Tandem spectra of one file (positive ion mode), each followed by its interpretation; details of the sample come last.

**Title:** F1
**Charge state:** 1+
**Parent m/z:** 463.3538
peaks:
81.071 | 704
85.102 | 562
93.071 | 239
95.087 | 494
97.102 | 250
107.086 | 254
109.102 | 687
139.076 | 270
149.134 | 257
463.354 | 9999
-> The ion is C30H48NaO2+. Another ion of the same compound would help confirm this. Retention time: 6.2 min.

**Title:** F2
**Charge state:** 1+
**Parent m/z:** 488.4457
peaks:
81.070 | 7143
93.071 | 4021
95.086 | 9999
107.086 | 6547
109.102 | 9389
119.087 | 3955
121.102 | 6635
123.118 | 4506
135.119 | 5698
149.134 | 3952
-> Likely formula C32H54O2 ([M+NH4]+, ion C32H58NO2+). Confidence 0.85. Retention time: 6.2 min.
Peak formulas, by exact mass: 81.070: C6H9+ | 95.086: C7H11+ | 107.086: C8H11+ | 109.102: C8H13+ | 121.102: C9H13+

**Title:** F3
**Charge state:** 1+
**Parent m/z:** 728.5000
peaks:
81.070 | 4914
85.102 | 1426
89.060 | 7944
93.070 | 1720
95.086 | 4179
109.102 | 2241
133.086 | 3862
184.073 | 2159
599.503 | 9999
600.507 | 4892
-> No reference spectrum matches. No formula scored well. Small ions: 133.086 C6H13O3+, 109.102 C8H13+, 95.086 C7H11+, 93.070 C7H9+, 89.060 C4H9O2+, 85.102 C6H13+, 81.070 C6H9+. Retention time: 6.2 min.

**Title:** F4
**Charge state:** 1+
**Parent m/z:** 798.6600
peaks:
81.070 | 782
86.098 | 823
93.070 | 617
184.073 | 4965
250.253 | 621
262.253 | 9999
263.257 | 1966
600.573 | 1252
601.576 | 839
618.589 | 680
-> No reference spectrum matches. No formula scored well. Small ions: 93.070 C7H9+, 81.070 C6H9+. Retention time: 6.6 min.

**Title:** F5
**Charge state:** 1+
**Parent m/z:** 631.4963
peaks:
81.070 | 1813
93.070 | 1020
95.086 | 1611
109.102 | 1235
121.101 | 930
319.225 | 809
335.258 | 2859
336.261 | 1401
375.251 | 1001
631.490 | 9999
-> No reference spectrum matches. No formula scored well. Small ions: 121.101 C9H13+, 109.102 C8H13+, 95.086 C7H11+, 93.070 C7H9+, 81.070 C6H9+. Retention time: 6.8 min.

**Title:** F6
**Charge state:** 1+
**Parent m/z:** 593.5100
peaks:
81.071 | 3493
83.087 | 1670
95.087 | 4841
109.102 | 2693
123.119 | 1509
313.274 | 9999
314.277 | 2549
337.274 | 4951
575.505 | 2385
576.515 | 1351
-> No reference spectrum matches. No formula scored well. Small ions: 109.102 C8H13+, 81.071 C6H9+. Retention time: 7.3 min.

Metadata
Organism or sample type: Zea mays
Instrument: Q-Exactive
Health: infected
Method: Q-Exactive LC-MS/MS
Data set: 3D-Maize I
Repository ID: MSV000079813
